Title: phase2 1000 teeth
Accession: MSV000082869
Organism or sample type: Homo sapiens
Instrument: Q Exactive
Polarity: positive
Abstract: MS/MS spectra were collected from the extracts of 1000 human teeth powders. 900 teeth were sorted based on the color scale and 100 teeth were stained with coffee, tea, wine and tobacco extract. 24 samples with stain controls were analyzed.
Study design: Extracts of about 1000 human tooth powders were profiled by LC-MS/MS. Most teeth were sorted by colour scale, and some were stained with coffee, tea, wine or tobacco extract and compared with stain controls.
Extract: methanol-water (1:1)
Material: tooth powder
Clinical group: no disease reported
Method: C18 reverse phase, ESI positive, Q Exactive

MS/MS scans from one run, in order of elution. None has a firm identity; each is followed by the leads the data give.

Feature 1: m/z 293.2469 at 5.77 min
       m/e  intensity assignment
   81.0699        234    C6H9+
   83.0854         36
   93.0699        109    C7H9+
   95.0855        385   C7H11+
   97.1014         44   C7H13+
  105.0701         44    C8H9+
  107.0854        143   C8H11+
  109.1014        276   C8H13+
  119.0855        121   C9H11+
  121.1012        138   C9H13+
  123.1172        110   C9H15+
  133.1013        100  C10H13+
  135.1171        207  C10H15+
  137.0963         82  C9H13O+
  137.1324         50  C10H17+
  145.1013         45  C11H13+
  147.1165        133  C11H15+
  149.0234        761
  149.1326        125  C11H17+
  151.1118         36
  151.1480         35
  159.1172         92  C12H15+
  161.1331         83  C12H17+
  163.0391         44
  163.1479         51  C12H19+
  173.1325         51
  175.1485        117  C13H19+
  187.1476         49
  201.1637        221
  215.1791         38
  217.1954         51 C16H25+ (C3H8O2 lost)
  231.2107        125 C17H27+ (C2H6O2 lost)
  257.2262        999 C19H29+ (2 H2O lost)
  275.2363        470 C19H31O+ (H2O lost)
  275.2678         34
  293.2449        272 precursor
Annotation: Ion C19H33O2+, likely [M+H]+ of C19H32O2; structure open. Estimated probability 0.87.

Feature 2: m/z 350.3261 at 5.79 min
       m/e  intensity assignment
   81.0700         44    C6H9+
   83.0857         29
   85.1012        483   C6H13+
   89.0597        791
   95.0855         45   C7H11+
   99.1168         41   C7H15+
  103.0388         39
  103.0752         36
  107.0701         65 C4H11O3+
  109.1013         30
  121.1013         42   C9H13+
  133.0857        240
  135.1163         27
  151.0964        999 C6H15O4+
  185.1533         45 C11H21O2+
  200.0649         45
  235.2054        110
  263.1226         32
  291.1545        281
  308.1807         49
  309.2243         31
  332.2650         60
  333.2023        185
  333.3015        219
Annotation: Tentatively 2-[2-(2-tridecoxyethoxy)ethoxy]ethanol, CCCCCCCCCCCCCOCCOCCOCCO or a related isomer (C19H40O4, [M+NH4]+). Estimated probability 0.54.
Ranked candidates for C19H40O4 [M+NH4]+: 2-[2-(2-tridecoxyethoxy)ethoxy]ethanol, CCCCCCCCCCCCCOCCOCCOCCO, p=0.54 | not listed, p=0.46

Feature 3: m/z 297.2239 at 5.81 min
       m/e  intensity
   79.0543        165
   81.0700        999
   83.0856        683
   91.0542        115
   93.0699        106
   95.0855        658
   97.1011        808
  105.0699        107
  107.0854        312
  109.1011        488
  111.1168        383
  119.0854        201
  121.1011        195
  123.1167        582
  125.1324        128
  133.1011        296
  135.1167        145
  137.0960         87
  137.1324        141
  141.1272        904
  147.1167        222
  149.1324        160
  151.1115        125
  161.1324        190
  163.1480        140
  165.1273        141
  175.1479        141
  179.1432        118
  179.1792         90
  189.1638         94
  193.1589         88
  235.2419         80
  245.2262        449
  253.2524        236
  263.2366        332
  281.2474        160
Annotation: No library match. Ranked ion formulas (unconfirmed): C18H33OS+ (score 0.38, explains 97%). Precursor loses H2S to 263.2366. Fragments with one fitting formula: 165.1273 C11H17O+, 163.1480 C12H19+, 151.1115 C10H15O+, 149.1324 C11H17+, 141.1272 C9H17O+, 137.1324 C10H17+, 137.0960 C9H13O+, 135.1167 C10H15+, 125.1324 C9H17+, 123.1167 C9H15+, 121.1011 C9H13+, 111.1168 C8H15+, 109.1011 C8H13+, 107.0854 C8H11+, 97.1011 C7H13+, 95.0855 C7H11+, 93.0699 C7H9+, 91.0542 C7H7+, 83.0856 C6H11+, 81.0700 C6H9+, 79.0543 C6H7+.

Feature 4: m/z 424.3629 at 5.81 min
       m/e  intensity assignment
   85.1012        169   C6H13+
   89.0597        999
   97.1011         35
   99.1168         26
  107.0702         38
  111.1168         25
  117.0910         25
  133.0858        566
  151.0964         39
  177.1121        122
  195.1225         34
  239.1488        194 C10H23O6+
  257.2473         56
  363.3110         21
  407.3365        284 C22H47O6+ (NH3 lost)
Annotation: Likely Laureth-5, CCCCCCCCCCCCOCCOCCOCCOCCOCCO or a close isomer (C22H46O6, [M+NH4]+). Estimated probability 0.82.
Ranked candidates for C22H46O6 [M+NH4]+: Laureth-5, CCCCCCCCCCCCOCCOCCOCCOCCOCCO, p=0.82 | not listed, p=0.18

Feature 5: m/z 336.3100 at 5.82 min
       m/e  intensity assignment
   81.0700        104    C6H9+
   83.0856         80   C6H11+
   85.1012        193   C6H13+
   89.0597        999
   93.0699         25
   95.0854        124   C7H11+
   97.1011         93   C7H13+
  100.0755         20
  107.0701         70 C4H11O3+
  107.0854         27
  109.1011         77   C8H13+
  111.1167         41   C8H15+
  119.0854         24
  121.1011         43   C9H13+
  123.1166         48   C9H15+
  133.0858        304
  135.1165         35
  147.1166         27
  149.1326         21
  151.0964        684 C6H15O4+
  161.1324         25
  257.2477         26
  301.2882         65
  319.2819        218
Annotation: Likely Triethylene Glycol Monododecyl Ether, CCCCCCCCCCCCOCCOCCOCCO or a close isomer (C18H38O4, [M+NH4]+). Estimated probability 0.70.
Ranked candidates for C18H38O4 [M+NH4]+: Triethylene Glycol Monododecyl Ether, CCCCCCCCCCCCOCCOCCOCCO, p=0.70 | 2-[2-[2-(10-methylundecoxy)ethoxy]ethoxy]ethanol, CC(C)CCCCCCCCCOCCOCCOCCO, p=0.06 | 2-[2-[2-(3-methylundecoxy)ethoxy]ethoxy]ethanol, CCCCCCCCC(C)CCOCCOCCOCCO, p=0.05 | 2-[2-[2-(9-methylundecoxy)ethoxy]ethoxy]ethanol, CCC(C)CCCCCCCCOCCOCCOCCO, p=0.04 | 2-[2-[2-(5-methylundecoxy)ethoxy]ethoxy]ethanol, CCCCCCC(C)CCCCOCCOCCOCCO, p=0.03 | not listed, p=0.12

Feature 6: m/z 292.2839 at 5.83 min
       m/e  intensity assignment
   85.1012        213   C6H13+
   89.0597        768
  107.0702        999 C4H11O3+
  275.2575        202 C16H35O3+ (NH3 lost)
Annotation: Tentatively 2-(2-dodecoxyethoxy)ethanol, CCCCCCCCCCCCOCCOCCO or a related isomer (C16H34O3, [M+NH4]+). Estimated probability 0.54.
Ranked candidates for C16H34O3 [M+NH4]+: 2-(2-dodecoxyethoxy)ethanol, CCCCCCCCCCCCOCCOCCO, p=0.54 | 2-[2-(10-methylundecoxy)ethoxy]ethanol, CC(C)CCCCCCCCCOCCOCCO, p=0.04 | 2-[2-(9-methylundecoxy)ethoxy]ethanol, CCC(C)CCCCCCCCOCCOCCO, p=0.03 | not listed, p=0.39

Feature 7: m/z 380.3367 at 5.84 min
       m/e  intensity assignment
   80.9480        126
   85.1012        169   C6H13+
   89.0597        999
   95.0855         54   C7H11+
   96.1149         22
  107.0702         56 C4H11O3+
  109.1015         36
  123.1161         35
  133.0859        493
  151.0965        103 C6H15O4+
  177.1118        145
  195.1226        436 C8H19O5+
  335.2392        111
  344.2263        244
  362.3138         34
  363.3105        422 C20H43O5+ (NH3 lost)
Annotation: Likely 3,6,9,12-Tetraoxatetracosan-1-ol, CCCCCCCCCCCCOCCOCCOCCOCCO or a close isomer (C20H42O5, [M+NH4]+). Likely class: Organooxygen compounds. Estimated probability 0.81.
Ranked candidates for C20H42O5 [M+NH4]+: 3,6,9,12-Tetraoxatetracosan-1-ol, CCCCCCCCCCCCOCCOCCOCCOCCO, p=0.81 | 2-[2-[2-[2-(3-methylundecoxy)ethoxy]ethoxy]ethoxy]ethanol, CCCCCCCCC(C)CCOCCOCCOCCOCCO, p=0.06 | not listed, p=0.13

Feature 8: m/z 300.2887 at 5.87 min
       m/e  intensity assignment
   81.0700        162    C6H9+
   83.0856        128   C6H11+
   85.1013        201   C6H13+
   95.0855        263   C7H11+
   97.1013         87   C7H13+
  109.1012        128   C8H13+
  111.1167         21
  123.1167         64   C9H15+
  137.1325         23
  239.2368         42 C16H31O+ (C2H7NO lost)
  282.2788        280 C18H36NO+ (H2O lost)
  283.2628        979 C18H35O2+ (NH3 lost)
  300.2892        999 precursor
Annotation: Likely Palmitoylethanolamide, CCCCCCCCCCCCCCCC(=O)NCCO or a close isomer (C18H37NO2, [M+H]+). Likely class: Organonitrogen compounds. Estimated probability 0.76.
Ranked candidates for C18H37NO2 [M+H]+: Palmitoylethanolamide, CCCCCCCCCCCCCCCC(=O)NCCO, p=0.76 | 2-aminoethyl hexadecanoate, CCCCCCCCCCCCCCCC(=O)OCCN, p=0.04 | not listed, p=0.20

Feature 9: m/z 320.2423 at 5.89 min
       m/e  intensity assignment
   81.0701         24
   89.0233        999  C3H5O3+
   95.0855         25
  109.1011         22
  145.0859        568 C7H13O3+
  263.0472         72
  264.0500        202
Annotation: Ion C16H34NO5+, likely [M+NH4]+ of C16H30O5; structure open. Estimated probability 0.80.

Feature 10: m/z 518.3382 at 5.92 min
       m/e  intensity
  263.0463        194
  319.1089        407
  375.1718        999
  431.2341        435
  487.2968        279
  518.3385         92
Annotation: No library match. Ranked ion formulas (unconfirmed): C30H49NO4P+ (score 0.40, explains 100%). Precursor loses CH5N to 487.2968.

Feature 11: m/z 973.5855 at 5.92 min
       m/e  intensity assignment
  263.0463        234 C13H12O4P+
  319.1089        446 C17H20O4P+
  375.1717        999 C21H28O4P+
  431.2341        406 C25H36O4P+
  487.2966        165 C29H44O4P+
Annotation: Ion formula probably C58H87O8P2+. Estimated probability 0.83.
Ranked candidates for C29H43O4P [2M+H]+: CC(C)(C)c1cc2c(c(C(C)(C)C)c1)OP(=O)(O)Oc1c(cc(C(C)(C)C)cc1C(C)(C)C)C2, p=0.30 | not listed, p=0.70

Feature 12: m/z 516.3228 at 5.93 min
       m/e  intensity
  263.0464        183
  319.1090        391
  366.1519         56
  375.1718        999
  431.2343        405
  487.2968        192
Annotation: Ion formula probably C32H42N3O3+. A better scan would help confirm this.

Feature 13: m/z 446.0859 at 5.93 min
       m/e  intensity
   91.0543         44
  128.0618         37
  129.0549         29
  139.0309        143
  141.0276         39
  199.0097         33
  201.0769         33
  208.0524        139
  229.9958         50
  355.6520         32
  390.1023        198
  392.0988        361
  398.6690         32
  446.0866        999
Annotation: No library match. No formula scored well. Fragments with one fitting formula: 129.0549 C6H9O3+, 91.0543 C7H7+.

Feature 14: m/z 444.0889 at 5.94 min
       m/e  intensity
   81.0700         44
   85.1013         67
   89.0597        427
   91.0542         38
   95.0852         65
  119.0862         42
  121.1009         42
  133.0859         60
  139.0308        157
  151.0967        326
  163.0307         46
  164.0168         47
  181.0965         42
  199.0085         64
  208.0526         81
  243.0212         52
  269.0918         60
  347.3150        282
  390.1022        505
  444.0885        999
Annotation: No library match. No formula scored well. Fragments with one fitting formula: 133.0859 C6H13O3+, 121.1009 C9H13+, 95.0852 C7H11+, 91.0542 C7H7+, 89.0597 C4H9O2+, 85.1013 C6H13+, 81.0700 C6H9+. Possible markers: 89.0597 (polyethylene glycol unit).

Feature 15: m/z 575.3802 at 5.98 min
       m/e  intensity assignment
   88.0757        999 C4H10NO+
   89.0790        140
   89.1073        122 C4H13N2+
  119.0855        321   C9H11+
  120.0886         93
  575.3810        451 precursor
Annotation: [M+Na]+ of C34H52N2O4, probably Antioxidant 1024, CC(C)(C)c1cc(CCC(=O)NNC(=O)CCc2cc(C(C)(C)C)c(O)c(C(C)(C)C)c2)cc(C(C)(C)C)c1O. Likely class: Benzene and substituted derivatives. This ion alone may not settle the call. Estimated probability 0.87.
